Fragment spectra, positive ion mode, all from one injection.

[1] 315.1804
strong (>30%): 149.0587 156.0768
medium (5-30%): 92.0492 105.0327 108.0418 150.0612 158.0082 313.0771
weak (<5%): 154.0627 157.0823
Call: Small ions: 156.0768 C6H10N3O2+, 92.0492 C6H6N+. RT 4.4 min.

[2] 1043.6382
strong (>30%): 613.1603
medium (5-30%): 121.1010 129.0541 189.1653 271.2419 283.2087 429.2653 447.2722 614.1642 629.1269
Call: Small ions: 121.1010 C9H13+. RT 5.6 min.

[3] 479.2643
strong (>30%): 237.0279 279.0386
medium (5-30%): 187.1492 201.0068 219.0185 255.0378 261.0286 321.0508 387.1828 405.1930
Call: Unassigned. RT 4.3 min.

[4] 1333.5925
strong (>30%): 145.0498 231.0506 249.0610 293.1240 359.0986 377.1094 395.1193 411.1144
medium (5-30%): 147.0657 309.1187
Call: Unassigned. RT 5.0 min.

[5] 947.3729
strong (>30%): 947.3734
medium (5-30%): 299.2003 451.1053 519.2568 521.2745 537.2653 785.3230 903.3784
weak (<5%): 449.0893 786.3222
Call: Losses from the precursor: C6H10O5 to 785.3230. RT 4.3 min.

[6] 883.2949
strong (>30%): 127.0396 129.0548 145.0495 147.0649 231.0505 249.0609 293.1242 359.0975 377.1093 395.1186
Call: Best ion formula, uncertain: C33H55O27+. Estimated probability 0.76. RT 5.0 min.

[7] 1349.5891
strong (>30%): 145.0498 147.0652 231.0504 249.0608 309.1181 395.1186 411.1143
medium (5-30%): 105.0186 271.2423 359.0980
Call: Small ions: 145.0498 C6H9O4+, 105.0186 C3H5O4+. RT 4.8 min.

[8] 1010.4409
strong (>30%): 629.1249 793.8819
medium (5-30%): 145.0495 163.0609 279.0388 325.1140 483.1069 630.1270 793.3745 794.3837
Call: Unknown. RT 5.5 min.

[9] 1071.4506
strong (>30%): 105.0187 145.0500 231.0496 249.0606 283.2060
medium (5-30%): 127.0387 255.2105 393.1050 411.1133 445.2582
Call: Best ion formula, uncertain: C47H75O27+. Another ion of the same compound would help confirm this. Estimated probability 0.62. RT 4.7 min.

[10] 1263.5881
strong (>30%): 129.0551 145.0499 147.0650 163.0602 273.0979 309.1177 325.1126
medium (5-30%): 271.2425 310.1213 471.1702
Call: Tentatively C=CC(C)(CCC=C(C)CCC=C(C)CCC=C(C)COC1OC(COC2OC(C)C(O)C(O)C2O)C(O)C(O)C1OC1OC(CO)C(O)C(O)C1O)OC1OC(CO)C(OC2OC(CO)C(O)C(O)C2O)C(O)C1OC1OC(CO)C(O)C(O)C1O or a related isomer (C56H94O31, [M+H]+). Class: Prenol lipids. Estimated probability 0.51. RT 4.7 min.

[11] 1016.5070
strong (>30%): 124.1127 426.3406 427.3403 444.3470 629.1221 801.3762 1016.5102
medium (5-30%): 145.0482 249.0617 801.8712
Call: Small ions: 124.1127 C8H14N+. RT 5.2 min.

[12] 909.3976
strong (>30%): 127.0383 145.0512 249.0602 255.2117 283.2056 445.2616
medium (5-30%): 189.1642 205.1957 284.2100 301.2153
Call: Best ion formula, uncertain: C41H65O22+. Estimated probability 0.72. RT 4.9 min.

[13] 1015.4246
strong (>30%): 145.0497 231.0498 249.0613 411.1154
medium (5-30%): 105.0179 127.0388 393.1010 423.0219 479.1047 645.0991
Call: Small ions: 105.0179 C3H5O4+. RT 5.6 min.

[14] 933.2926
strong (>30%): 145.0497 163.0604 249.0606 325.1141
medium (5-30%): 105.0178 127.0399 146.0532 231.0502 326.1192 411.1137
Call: Small ions: 163.0604 C6H11O5+, 127.0399 C6H7O3+, 105.0178 C3H5O4+. Often a marker: 163.0604 (hexose oxonium); isomers are possible. RT 5.5 min.

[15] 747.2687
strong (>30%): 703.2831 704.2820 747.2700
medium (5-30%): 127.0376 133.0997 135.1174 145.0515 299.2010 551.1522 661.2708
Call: Losses from the precursor: C3H2O3 to 661.2708. Small ions: 135.1174 C10H15+. RT 4.5 min.

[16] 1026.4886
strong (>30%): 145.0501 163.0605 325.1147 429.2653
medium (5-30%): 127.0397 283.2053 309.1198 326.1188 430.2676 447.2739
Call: Small ions: 163.0605 C6H11O5+, 127.0397 C6H7O3+. Often a marker: 163.0605 (hexose oxonium); isomers are possible. RT 5.3 min.

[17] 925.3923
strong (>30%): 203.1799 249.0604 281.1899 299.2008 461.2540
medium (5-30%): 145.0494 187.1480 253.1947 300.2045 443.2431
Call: Unknown. RT 4.3 min.

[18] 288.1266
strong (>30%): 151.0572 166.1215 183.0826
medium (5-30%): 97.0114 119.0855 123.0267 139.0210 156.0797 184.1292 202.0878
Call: Composition C13H22NO4S+; not identified further. This scan alone may not settle the call. RT 4.0 min.

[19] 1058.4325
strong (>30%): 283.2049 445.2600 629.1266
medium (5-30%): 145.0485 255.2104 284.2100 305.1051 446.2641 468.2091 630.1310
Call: No annotation. RT 5.2 min.

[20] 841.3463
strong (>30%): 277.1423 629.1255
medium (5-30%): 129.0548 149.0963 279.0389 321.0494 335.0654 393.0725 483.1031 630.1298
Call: Small ions: 149.0963 C10H13O+, 129.0548 C6H9O3+. RT 5.4 min.

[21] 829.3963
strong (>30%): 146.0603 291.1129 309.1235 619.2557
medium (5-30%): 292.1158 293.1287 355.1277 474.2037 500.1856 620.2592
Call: Unknown. RT 6.0 min.

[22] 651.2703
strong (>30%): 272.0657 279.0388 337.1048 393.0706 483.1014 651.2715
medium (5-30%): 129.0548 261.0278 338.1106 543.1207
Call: Small ions: 129.0548 C6H9O3+. RT 4.7 min.

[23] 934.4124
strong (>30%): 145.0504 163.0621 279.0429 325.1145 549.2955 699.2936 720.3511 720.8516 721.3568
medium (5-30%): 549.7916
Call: Unassigned. RT 5.3 min.

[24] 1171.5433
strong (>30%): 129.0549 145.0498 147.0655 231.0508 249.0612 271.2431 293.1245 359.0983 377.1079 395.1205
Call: Fragments: 395.1205 C15H23O12+, 249.0612 C9H13O8+. Ion C53H87O28+, likely [M+H]+ of C53H86O28; structure open. Class: Prenol lipids. Estimated probability 0.82. RT 5.2 min.

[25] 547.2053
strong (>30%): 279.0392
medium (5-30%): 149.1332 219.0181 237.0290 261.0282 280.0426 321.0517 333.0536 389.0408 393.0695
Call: Small ions: 149.1332 C11H17+. RT 5.1 min.

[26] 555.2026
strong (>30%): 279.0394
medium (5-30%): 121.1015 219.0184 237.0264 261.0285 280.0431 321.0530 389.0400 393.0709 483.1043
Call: Small ions: 121.1015 C9H13+. RT 4.6 min.

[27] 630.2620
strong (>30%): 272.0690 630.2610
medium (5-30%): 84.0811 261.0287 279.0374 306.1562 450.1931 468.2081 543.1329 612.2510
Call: Losses from the precursor: H2O to 612.2510, C6H10O5 to 468.2081, C12H20O10 to 306.1562. Small ions: 84.0811 C5H10N+. Often a marker: 84.0811 (lysine or pipecolate immonium); isomers are possible. Candidate ion formulas, none certain: C32H38F2N3O8+ (score 0.50, explains 90%). RT 5.3 min.

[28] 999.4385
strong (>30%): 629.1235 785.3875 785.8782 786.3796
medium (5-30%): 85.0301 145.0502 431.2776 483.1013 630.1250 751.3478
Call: No annotation. RT 5.8 min.

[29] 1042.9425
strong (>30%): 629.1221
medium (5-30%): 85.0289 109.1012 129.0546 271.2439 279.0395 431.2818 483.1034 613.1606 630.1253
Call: Small ions: 129.0546 C6H9O3+, 109.1012 C8H13+, 85.0289 C4H5O2+. RT 6.0 min.

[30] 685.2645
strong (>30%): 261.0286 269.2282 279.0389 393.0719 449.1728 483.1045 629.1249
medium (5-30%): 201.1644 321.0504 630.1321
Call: Unknown. RT 4.5 min.

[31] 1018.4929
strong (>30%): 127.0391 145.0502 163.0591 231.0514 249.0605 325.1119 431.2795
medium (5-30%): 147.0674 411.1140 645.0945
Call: Small ions: 127.0391 C6H7O3+. RT 5.5 min.

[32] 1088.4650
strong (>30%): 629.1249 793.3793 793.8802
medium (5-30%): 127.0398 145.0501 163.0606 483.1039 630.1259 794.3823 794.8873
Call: Small ions: 127.0398 C6H7O3+. RT 5.3 min.

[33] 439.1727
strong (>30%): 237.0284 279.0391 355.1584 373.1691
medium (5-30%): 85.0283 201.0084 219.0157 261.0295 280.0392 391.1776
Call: Small ions: 85.0283 C4H5O2+. RT 4.2 min.

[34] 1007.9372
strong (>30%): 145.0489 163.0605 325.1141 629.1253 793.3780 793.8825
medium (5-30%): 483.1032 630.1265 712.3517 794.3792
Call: Small ions: 163.0605 C6H11O5+. Often a marker: 163.0605 (hexose oxonium); isomers are possible. RT 5.4 min.

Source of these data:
Source given for the study: food metagenome
Instrument: maXis
Study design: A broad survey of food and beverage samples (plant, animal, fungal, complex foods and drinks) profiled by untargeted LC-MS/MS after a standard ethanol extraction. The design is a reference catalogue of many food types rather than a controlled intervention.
Sample metadata: food category: food_source_plant; extract: ethanol-water (19:1); material: Pepper_hot_chili_raw; method: C18 reverse phase UHPLC, ESI positive, Bruker maXis impact HD; setting: solid material, frozen
Study: GFOP - Food - Beverage - Data set 1
